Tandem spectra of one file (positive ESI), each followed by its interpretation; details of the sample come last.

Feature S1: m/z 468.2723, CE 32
468.2727 100 C26H39NNaO5+ (precursor)
424.2821 71 C25H39NNaO3+ (CO2 lost)
339.1930 18 C20H28NaO3+
52.0268 3
354.2003 3
240.1376 2
280.9402 2
450.2680 2
52.0329 2
423.7878 1
72.9365 1
445.7853 1
ID: Ion formula probably C26H39NNaO5+. Another ion of the same compound would help confirm this. Confidence 0.89. Elutes at 659 s.

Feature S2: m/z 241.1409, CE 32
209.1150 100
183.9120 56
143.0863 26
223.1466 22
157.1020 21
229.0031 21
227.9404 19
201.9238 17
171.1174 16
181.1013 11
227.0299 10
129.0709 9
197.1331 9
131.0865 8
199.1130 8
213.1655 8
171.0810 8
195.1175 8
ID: Ion formula probably C11H22NaO4+. This scan alone may not settle the call. Elutes at 660 s.

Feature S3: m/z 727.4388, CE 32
375.2134 100 C20H32NaO5+
709.4431 4
357.1941 4
ID: Ion formula probably C40H64NaO10+. Confidence 0.60. Elutes at 660 s.

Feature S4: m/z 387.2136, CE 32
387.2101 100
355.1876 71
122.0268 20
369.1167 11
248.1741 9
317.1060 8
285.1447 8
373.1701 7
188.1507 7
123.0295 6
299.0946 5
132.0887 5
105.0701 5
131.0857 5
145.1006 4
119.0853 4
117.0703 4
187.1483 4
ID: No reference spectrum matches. No confident formula. Precursor loses CH4O to 355.1876. Low-mass fragments fit 131.0857 C10H11+, 119.0853 C9H11+, 117.0703 C9H9+, 105.0701 C8H9+. The spectrum may be mixed. Elutes at 660 s.

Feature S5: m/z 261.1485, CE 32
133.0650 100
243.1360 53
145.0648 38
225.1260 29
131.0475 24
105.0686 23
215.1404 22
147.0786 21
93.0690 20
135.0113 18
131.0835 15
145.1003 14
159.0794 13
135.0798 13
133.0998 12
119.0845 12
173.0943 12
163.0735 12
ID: Composition C16H21O3+; not identified further. This scan alone may not settle the call. The spectrum may be mixed. Elutes at 660 s.

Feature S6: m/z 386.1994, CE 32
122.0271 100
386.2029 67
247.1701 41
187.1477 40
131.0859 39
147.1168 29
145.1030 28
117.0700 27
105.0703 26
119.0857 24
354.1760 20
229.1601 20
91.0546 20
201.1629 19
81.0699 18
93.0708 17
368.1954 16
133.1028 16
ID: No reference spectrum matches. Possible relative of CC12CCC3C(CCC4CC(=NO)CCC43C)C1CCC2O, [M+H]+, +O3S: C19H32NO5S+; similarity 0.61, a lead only. No confident formula. Low-mass fragments fit 147.1168 C11H15+, 131.0859 C10H11+, 119.0857 C9H11+, 117.0700 C9H9+, 105.0703 C8H9+, 91.0546 C7H7+, 81.0699 C6H9+. Possible markers: 91.0546 (benzyl or tropylium). Elutes at 660 s.

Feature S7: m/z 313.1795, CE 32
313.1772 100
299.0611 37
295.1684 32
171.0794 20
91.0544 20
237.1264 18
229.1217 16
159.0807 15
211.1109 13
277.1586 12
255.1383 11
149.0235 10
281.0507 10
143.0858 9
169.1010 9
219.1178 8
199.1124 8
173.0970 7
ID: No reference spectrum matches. No confident formula. Precursor loses H2O to 295.1684, 2 H2O to 277.1586. Low-mass fragments fit 169.1010 C13H13+, 143.0858 C11H11+, 91.0544 C7H7+. Possible markers: 91.0544 (benzyl or tropylium). Elutes at 661 s.

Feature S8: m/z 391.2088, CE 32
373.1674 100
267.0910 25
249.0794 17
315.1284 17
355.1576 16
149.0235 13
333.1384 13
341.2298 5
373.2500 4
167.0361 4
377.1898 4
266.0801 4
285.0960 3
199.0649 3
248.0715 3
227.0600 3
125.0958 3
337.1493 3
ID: Ion formula probably C20H32NaO6+. This scan alone may not settle the call. The spectrum may be mixed. Elutes at 661 s.

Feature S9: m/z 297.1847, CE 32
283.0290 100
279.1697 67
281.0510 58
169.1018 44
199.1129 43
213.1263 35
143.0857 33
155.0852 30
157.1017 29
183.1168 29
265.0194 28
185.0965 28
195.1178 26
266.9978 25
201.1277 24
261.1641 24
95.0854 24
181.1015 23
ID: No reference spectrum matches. No confident formula. Low-mass fragments fit 169.1018 C13H13+, 157.1017 C12H13+, 155.0852 C12H11+, 143.0857 C11H11+, 95.0854 C7H11+. The spectrum may be mixed. Elutes at 661 s.

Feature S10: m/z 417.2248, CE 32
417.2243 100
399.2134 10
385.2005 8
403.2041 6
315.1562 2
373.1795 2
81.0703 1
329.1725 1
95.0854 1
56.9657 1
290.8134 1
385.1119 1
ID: Likely formula C22H34O6 ([M+Na]+, ion C22H34NaO6+). Elutes at 661 s.

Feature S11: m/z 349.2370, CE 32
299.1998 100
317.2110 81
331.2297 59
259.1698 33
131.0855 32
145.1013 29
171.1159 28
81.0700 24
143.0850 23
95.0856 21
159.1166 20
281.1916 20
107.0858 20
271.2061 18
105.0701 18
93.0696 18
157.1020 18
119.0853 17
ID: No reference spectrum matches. No confident formula. Precursor loses CH4O to 317.2110. Low-mass fragments fit 159.1166 C12H15+, 145.1013 C11H13+, 131.0855 C10H11+, 119.0853 C9H11+, 107.0858 C8H11+, 105.0701 C8H9+, 95.0856 C7H11+, 93.0696 C7H9+, 81.0700 C6H9+. Elutes at 662 s.

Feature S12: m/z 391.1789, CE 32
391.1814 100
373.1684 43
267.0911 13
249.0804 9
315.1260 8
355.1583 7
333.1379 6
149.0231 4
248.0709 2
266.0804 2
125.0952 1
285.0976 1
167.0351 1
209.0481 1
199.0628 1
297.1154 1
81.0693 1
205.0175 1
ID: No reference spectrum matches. Formula candidates: C19H24FN4O4+ (85% of fragment height). Precursor loses H2O to 373.1684, 2 H2O to 355.1583. Elutes at 662 s.

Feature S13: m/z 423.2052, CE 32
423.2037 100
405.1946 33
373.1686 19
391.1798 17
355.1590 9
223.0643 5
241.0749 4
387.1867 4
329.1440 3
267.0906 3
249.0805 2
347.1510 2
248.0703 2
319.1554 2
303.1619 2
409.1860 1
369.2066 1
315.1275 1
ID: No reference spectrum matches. Formula candidates: C20H31N4O4S+ (86% of fragment height). Precursor loses H2O to 405.1946, CH4O to 391.1798. Elutes at 662 s.

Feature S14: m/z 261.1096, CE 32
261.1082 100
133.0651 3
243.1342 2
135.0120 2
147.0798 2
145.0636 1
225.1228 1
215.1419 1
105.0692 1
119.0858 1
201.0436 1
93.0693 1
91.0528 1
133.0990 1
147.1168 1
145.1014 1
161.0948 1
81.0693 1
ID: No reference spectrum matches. No confident formula. Low-mass fragments fit 147.1168 C11H15+, 145.1014 C11H13+, 119.0858 C9H11+, 81.0693 C6H9+. Elutes at 662 s.

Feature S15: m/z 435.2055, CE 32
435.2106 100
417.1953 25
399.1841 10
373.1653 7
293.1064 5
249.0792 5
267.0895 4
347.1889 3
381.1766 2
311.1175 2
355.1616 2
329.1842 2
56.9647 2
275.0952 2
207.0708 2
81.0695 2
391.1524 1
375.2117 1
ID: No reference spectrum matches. No confident formula. Precursor loses H2O to 417.1953, 2 H2O to 399.1841. Low-mass fragments fit 81.0695 C6H9+. Elutes at 662 s.

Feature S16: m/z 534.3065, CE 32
534.3073 100 C29H44NO8+ (precursor)
452.2790 16 C28H38NO4+ (CH6O4 lost)
292.1542 15 C16H22NO4+
470.2899 15 C28H40NO5+ (CH2O2 + H2O lost)
304.1547 12 C17H22NO4+
274.1431 11 C16H20NO3+
326.2138 7
516.3001 6
384.2123 6
228.1391 5 C15H18NO+
367.1915 4
81.0697 4 C6H9+
69.0698 4 C5H9+
286.1455 4
498.2846 3 C29H40NO6+ (2 H2O lost)
385.2007 3 C23H29O5+
372.2160 3 C22H30NO4+
366.2094 3
ID: Likely formula C29H43NO8 ([M+H]+, ion C29H44NO8+). Confidence 0.76. Elutes at 662 s.

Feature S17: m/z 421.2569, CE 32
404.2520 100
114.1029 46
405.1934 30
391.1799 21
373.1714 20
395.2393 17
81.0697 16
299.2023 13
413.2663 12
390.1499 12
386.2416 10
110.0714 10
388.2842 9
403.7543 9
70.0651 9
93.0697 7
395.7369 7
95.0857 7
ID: Composition C22H38NaO6+; not identified further. This scan alone may not settle the call. Elutes at 662 s.

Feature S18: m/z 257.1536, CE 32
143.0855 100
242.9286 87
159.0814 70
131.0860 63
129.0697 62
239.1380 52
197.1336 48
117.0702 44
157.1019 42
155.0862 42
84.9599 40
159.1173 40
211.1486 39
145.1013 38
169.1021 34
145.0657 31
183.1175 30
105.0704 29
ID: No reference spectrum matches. No confident formula. Precursor loses CH2O2 to 211.1486, C2H4O2 to 197.1336. Low-mass fragments fit 159.1173 C12H15+, 157.1019 C12H13+, 155.0862 C12H11+, 145.1013 C11H13+, 143.0855 C11H11+, 131.0860 C10H11+, 129.0697 C10H9+, 117.0702 C9H9+, 105.0704 C8H9+. Elutes at 662 s.

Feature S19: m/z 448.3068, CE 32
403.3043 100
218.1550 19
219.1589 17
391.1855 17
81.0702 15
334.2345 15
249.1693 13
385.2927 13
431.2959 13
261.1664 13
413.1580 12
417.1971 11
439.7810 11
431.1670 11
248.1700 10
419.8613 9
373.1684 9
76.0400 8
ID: Composition C26H42NO5+; not identified further. This scan alone may not settle the call. Elutes at 663 s.

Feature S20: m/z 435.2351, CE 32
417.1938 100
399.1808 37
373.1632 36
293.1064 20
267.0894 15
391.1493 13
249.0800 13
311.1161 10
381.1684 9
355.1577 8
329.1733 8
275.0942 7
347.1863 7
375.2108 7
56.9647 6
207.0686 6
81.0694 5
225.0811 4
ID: Composition C22H36NaO7+; not identified further. Another ion of the same compound would help confirm this. The spectrum may be mixed. Elutes at 663 s.

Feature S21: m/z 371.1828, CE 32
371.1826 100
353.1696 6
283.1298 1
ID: Composition C20H28NaO5+; not identified further. This scan alone may not settle the call. Elutes at 663 s.

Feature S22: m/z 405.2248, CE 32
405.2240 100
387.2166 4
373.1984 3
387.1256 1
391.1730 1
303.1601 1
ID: Likely formula C21H34O6 ([M+Na]+, ion C21H34NaO6+). Elutes at 663 s.

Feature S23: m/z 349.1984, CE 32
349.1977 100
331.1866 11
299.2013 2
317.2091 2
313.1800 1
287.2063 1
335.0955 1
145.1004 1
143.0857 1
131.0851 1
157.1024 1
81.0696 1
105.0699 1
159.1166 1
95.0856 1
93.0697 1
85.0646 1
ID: Likely formula C18H30O5 ([M+Na]+, ion C18H30NaO5+). Elutes at 664 s.

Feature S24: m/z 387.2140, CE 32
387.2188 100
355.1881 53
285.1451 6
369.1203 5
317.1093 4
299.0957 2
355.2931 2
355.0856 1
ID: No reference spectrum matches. No confident formula. Precursor loses CH4O to 355.1881. Elutes at 664 s.

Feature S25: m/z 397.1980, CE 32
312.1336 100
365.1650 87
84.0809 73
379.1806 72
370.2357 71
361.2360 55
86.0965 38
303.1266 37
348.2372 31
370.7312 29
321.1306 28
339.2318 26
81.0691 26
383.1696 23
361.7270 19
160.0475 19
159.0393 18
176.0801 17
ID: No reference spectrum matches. No confident formula. Low-mass fragments fit 86.0965 C5H12N+, 84.0809 C5H10N+. Possible markers: 86.0965 (leucine or isoleucine immonium), 84.0809 (lysine or pipecolate immonium). Elutes at 664 s.

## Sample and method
Source: Homo sapiens
Acquired on: Thermo Q Exactive HF-X Orbitrap
Sample: birth outcome: Not-live birth; clinical group: low semen quality; material: seminal plasma; chromatography: Reversed phase; Acquity UPLC HSS T3 C18 (100 x 2.1mm, 1.8um); seminal quality: LSQ
Dataset: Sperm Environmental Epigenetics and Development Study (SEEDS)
